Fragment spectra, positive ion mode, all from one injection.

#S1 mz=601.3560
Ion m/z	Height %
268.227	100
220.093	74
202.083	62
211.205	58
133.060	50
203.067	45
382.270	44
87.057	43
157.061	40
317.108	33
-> Ranked ion formulas (unconfirmed): C27H49N6O9+ 0.33. Small ions: 157.061 C6H9N2O3+. RT 334 s.

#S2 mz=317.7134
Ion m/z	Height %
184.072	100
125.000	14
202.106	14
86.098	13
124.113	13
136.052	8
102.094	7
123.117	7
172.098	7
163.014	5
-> Not annotated. RT 337 s.

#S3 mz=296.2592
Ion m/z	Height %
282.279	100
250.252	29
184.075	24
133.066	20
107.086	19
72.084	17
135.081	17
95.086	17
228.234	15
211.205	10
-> Best ion formula, uncertain: C18H34NO2+. Some main peaks are unassigned, so the spectrum may be mixed. RT 343 s.

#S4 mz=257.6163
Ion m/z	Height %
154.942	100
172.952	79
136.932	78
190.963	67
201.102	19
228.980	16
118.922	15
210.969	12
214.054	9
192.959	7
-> Likely inorganic or metal-containing ion. Confidence 0.80. RT 354 s.

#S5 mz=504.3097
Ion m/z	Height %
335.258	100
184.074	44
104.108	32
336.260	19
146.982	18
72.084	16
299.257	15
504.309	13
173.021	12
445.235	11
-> Small ions: 104.108 C5H14NO+. RT 361 s.

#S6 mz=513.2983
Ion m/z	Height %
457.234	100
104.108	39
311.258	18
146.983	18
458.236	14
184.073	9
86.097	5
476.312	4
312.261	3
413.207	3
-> Small ions: 104.108 C5H14NO+, 86.097 C5H12N+. RT 362 s.

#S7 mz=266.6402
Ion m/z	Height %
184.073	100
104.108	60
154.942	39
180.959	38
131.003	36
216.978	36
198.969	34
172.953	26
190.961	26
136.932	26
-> Likely inorganic or metal-containing ion. A better scan would help confirm this. Confidence 0.78. RT 362 s.

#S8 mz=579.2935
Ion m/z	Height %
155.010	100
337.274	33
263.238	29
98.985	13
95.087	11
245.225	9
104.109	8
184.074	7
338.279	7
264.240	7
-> A weak lead: LPI 18:2, C27H49O12P, [M+H-H2O]+. This ion alone may not settle the call. Confidence 0.55. RT 364 s.
Annotated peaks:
  98.985 H4O4P+
  155.010 C3H8O5P+
  263.238 C18H31O+
  337.274 C21H37O3+

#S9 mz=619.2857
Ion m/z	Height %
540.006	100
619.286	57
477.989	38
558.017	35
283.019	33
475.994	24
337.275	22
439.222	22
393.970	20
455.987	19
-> Composition C27H49NaO12P+; not identified further. This ion alone may not settle the call. Some main peaks are unassigned, so the spectrum may be mixed. RT 364 s.

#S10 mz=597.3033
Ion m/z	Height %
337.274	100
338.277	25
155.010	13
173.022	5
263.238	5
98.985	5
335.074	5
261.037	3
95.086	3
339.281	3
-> A weak lead: LPI 18:2, C27H49O12P, [M+H]+. Confidence 0.67. RT 365 s.
Annotated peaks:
  98.985 H4O4P+
  155.010 C3H8O5P+
  173.022 C3H10O6P+
  263.238 C18H31O+
  335.074 C9H20O11P+
  337.274 C21H37O3+

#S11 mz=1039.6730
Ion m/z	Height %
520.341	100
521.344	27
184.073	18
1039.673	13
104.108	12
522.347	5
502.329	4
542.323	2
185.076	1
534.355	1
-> Best ion formula, uncertain: C52H101N2O14P2+. Some main peaks are unassigned, so the spectrum may be mixed. RT 375 s.

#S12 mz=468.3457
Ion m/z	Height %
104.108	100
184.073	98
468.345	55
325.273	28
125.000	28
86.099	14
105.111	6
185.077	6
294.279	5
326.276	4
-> Likely the lipid LPC O-15:0 (C23H50NO6P, [M+H]+). Confidence 0.81. RT 376 s.
Annotated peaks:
  104.108 C5H14NO+
  125.000 C2H6O4P+
  468.345 precursor

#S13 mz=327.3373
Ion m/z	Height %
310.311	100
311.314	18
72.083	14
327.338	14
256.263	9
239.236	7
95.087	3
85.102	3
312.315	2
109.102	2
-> C20H43N2O+; most likely C20H42N2O as [M+H]+. No structure assigned. Likely class: Fatty Acyls. Confidence 0.99. RT 381 s.
Chance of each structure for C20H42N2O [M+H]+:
  0.30 palmitoylputrescine, CCCCCCCCCCCCCCCC(=O)NCCCCN
  0.04 N-(2-aminoethyl)octadecanamide, CCCCCCCCCCCCCCCCCC(=O)NCCN
  0.66 something else
Annotated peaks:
  256.263 C16H34NO+ (C4H9N lost)
  310.311 C20H40NO+ (NH3 lost)
  327.338 precursor

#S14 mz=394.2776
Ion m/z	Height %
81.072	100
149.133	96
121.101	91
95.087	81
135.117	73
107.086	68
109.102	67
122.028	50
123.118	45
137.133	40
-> Composition C23H40NO2S+; not identified further. Likely class: Prenol lipids. Confidence 1.00. RT 391 s.
Annotated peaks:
  107.086 C8H11+
  109.102 C8H13+
  121.101 C9H13+
  122.028 C3H8NO2S+
  123.118 C9H15+
  135.117 C10H15+
  137.133 C10H17+
  149.133 C11H17+

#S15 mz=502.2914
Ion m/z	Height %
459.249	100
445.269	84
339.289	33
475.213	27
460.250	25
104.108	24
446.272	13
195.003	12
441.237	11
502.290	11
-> C23H46NNaO7P+; most likely C23H46NO7P as [M+Na]+. No structure assigned. Likely class: Glycerophospholipids. Confidence 0.97. RT 393 s.
Annotated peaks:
  104.108 C5H14NO+
  339.289 C19H40NaO3+ (C4H6NO4P lost)
  441.237 C21H39NaO6P+ (C2H7NO lost)
  445.269 C21H43NaO6P+ (C2H3NO lost)
  459.249 C21H41NaO7P+ (C2H5N lost)
  502.290 precursor

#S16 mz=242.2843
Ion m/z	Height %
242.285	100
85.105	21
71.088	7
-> Composition C16H36N+; not identified further. A better scan would help confirm this. RT 394 s.

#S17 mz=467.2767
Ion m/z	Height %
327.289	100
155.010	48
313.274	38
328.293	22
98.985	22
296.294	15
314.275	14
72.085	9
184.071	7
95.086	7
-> A weak lead: LPG 16:0, C22H45O9P, [M+H-H2O]+. Confidence 0.58. RT 399 s.
Annotated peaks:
  95.086 C7H11+
  98.985 H4O4P+
  155.010 C3H8O5P+
  313.274 C19H37O3+ (C3H7O5P lost)
  327.289 C20H39O3+ (C2H5O5P lost)

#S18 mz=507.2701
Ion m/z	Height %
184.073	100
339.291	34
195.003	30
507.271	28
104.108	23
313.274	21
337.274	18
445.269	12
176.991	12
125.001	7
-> Ranked ion formulas (unconfirmed): C26H39N2O8+ 0.33. Small ions: 104.108 C5H14NO+. RT 399 s.

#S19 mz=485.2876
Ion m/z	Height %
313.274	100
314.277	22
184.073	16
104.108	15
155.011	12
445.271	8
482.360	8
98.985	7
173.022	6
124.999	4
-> A weak lead: LPG 16:0, C22H45O9P, [M+H]+. This ion alone may not settle the call. Confidence 0.68. RT 403 s.
Annotated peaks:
  98.985 H4O4P+
  155.011 C3H8O5P+
  173.022 C3H10O6P+
  313.274 C19H37O3+ (C3H9O6P lost)

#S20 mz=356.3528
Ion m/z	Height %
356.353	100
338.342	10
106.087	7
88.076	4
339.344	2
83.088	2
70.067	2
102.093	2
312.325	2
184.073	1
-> Tentatively n-oleyldiethanolamine, CCCCCCCCC=CCCCCCCCCN(CCO)CCO or a related isomer (C22H45NO2, [M+H]+). Confidence 0.69. RT 407 s.
Chance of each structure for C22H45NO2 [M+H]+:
  0.69 n-oleyldiethanolamine, CCCCCCCCC=CCCCCCCCCN(CCO)CCO
  0.31 something else
Annotated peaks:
  88.076 C4H10NO+
  106.087 C4H12NO2+
  338.342 C22H44NO+ (H2O lost)
  356.353 precursor

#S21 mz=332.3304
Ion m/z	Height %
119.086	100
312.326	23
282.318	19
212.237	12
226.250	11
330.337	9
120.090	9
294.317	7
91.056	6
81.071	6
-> Best ion formula, uncertain: C23H42N+. Confidence 0.66. RT 412 s.
Chance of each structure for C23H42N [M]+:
  0.10 dodecyl-[(4-ethylphenyl)methyl]-dimethylazanium, CCCCCCCCCCCC[N+](C)(C)Cc1ccc(CC)cc1
  0.90 something else
Annotated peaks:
  119.086 C9H11+
  294.317 C20H40N+ (C3H2 lost)

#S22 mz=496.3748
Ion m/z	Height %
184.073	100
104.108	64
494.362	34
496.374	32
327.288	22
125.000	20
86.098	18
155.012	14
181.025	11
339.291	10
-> Likely the lipid LPC O-17:0 (C25H54NO6P, [M+H]+). Confidence 0.74. RT 416 s.
Annotated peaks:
  104.108 C5H14NO+
  125.000 C2H6O4P+
  155.012 C3H8O5P+
  496.374 precursor

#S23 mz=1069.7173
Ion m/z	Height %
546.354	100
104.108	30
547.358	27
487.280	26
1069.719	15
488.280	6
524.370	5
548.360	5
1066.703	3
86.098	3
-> Composition C52H108N2NaO14P2+; not identified further. Some main peaks are unassigned, so the spectrum may be mixed. RT 425 s.

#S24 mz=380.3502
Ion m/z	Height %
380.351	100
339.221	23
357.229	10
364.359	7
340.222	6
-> Composition C22H47NNaO2+; not identified further. This ion alone may not settle the call. RT 427 s.

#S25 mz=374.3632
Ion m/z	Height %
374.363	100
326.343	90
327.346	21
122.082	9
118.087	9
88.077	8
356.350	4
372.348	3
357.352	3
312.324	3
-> Tentatively N,N-bis(2-hydroxyethyl)octadecan-1-amine oxide, CCCCCCCCCCCCCCCCCC[N+]([O-])(CCO)CCO or a related isomer (C22H47NO3, [M+H]+). Likely class: Organonitrogen compounds. Confidence 0.64. RT 430 s.
Chance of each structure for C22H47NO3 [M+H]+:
  0.64 N,N-bis(2-hydroxyethyl)octadecan-1-amine oxide, CCCCCCCCCCCCCCCCCC[N+]([O-])(CCO)CCO
  0.36 something else
Annotated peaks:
  88.077 C4H10NO+
  118.087 C5H12NO2+
  122.082 C4H12NO3+
  326.343 C21H44NO+ (CH4O2 lost)
  374.363 precursor

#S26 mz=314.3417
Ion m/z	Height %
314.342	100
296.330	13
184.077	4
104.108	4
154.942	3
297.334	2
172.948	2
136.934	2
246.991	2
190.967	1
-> Best ion formula, uncertain: C20H44NO+. RT 433 s.

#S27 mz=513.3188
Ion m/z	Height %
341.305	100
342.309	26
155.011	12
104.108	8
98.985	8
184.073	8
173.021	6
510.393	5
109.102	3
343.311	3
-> Likely the lipid LPG 18:0 (C24H49O9P, [M+H]+). Confidence 0.79. RT 437 s.
Annotated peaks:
  98.985 H4O4P+
  155.011 C3H8O5P+
  173.021 C3H10O6P+
  341.305 C21H41O3+ (C3H9O6P lost)

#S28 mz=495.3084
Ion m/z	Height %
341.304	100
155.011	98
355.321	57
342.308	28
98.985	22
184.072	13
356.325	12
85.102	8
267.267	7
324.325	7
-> Composition C24H48O8P+; not identified further. This ion alone may not settle the call. Confidence 0.97. RT 439 s.
Annotated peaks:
  85.102 C6H13+
  98.985 H4O4P+
  155.011 C3H8O5P+
  355.321 C22H43O3+ (C2H5O5P lost)

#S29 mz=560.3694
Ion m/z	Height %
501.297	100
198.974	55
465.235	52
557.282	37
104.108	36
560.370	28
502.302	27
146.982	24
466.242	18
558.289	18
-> Likely the lipid LPC 19:0 (C27H56NO7P, [M+Na]+). RT 443 s.

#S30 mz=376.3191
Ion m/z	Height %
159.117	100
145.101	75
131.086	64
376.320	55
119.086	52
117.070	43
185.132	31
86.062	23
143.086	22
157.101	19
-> Small ions: 159.117 C12H15+, 145.101 C11H13+, 143.086 C11H11+, 131.086 C10H11+, 119.086 C9H11+, 117.070 C9H9+. RT 446 s.

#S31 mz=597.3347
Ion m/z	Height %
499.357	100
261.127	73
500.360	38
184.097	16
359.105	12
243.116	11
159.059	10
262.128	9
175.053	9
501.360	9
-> Tentatively hexadecanoyl-4'-phosphopantetheine, CCCCCCCCCCCCCCCC(=O)SCCNC(=O)CCNC(=O)C(O)C(C)(C)COP(=O)(O)O or a related isomer (C27H53N2O8PS, [M+H]+). Confidence 0.63. RT 446 s.
Chance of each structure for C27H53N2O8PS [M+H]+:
  0.63 hexadecanoyl-4'-phosphopantetheine, CCCCCCCCCCCCCCCC(=O)SCCNC(=O)CCNC(=O)C(O)C(C)(C)COP(=O)(O)O
  0.37 something else
Annotated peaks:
  159.059 C6H11N2OS+
  175.053 C7H12O3P+
  184.097 C9H14NO3+
  359.105 C11H24N2O7PS+
  499.357 C27H51N2O4S+ (H3PO4 lost)

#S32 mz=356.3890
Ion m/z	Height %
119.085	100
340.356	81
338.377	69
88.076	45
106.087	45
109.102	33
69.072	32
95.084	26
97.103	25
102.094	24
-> Best ion formula, uncertain: C23H50NO+. RT 449 s.

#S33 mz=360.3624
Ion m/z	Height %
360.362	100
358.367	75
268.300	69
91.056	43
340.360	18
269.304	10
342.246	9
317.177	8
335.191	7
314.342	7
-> Composition C25H46N+; not identified further. RT 459 s.

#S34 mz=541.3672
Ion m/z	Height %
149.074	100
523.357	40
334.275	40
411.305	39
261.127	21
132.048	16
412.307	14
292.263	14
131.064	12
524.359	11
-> C29H53N2O5S+; most likely C29H52N2O5S as [M+H]+. No structure assigned. Likely class: Fatty Acyls. Confidence 0.89. RT 463 s.
Chance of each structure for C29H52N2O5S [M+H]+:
  0.21 CCCCCC=CCC=CCCCCCCCC(=O)SCCNC(=O)CCNC(=O)C(O)C(C)(C)CO (in silico)
  0.79 something else
Annotated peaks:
  131.064 C5H11N2S+
  132.048 C5H10NOS+
  149.074 C5H13N2OS+
  261.127 C11H21N2O3S+
  334.275 C21H36NO2+
  411.305 C23H43N2O2S+ (C6H10O3 lost)
  523.357 C29H51N2O4S+ (H2O lost)

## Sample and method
Study organism: Mus musculus
MS platform: impact
Preparation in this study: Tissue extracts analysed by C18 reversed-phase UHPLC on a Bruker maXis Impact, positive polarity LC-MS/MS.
Method: C18 RP-UHPLC positive maXis Impact
